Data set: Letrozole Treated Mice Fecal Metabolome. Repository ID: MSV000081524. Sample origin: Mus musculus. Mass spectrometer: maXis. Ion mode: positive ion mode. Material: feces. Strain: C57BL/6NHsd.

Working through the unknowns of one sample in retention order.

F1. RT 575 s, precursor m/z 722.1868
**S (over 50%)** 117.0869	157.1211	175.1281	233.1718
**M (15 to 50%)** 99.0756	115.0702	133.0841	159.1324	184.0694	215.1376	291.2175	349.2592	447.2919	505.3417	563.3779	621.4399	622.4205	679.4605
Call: By mass alone: 157.1211 C9H17O2+.

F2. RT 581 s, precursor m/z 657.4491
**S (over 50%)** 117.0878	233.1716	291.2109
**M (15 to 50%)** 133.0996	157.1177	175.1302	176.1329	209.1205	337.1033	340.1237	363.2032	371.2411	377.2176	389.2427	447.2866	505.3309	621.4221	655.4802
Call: Precursor loses 2 H2O to 621.4221. By mass alone: 133.0996 C10H13+.

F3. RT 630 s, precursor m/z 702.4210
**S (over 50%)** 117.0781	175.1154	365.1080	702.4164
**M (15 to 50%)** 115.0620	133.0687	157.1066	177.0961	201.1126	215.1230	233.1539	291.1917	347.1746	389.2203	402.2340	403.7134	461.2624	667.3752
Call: Precursor loses H2O + NH3 to 667.3752.
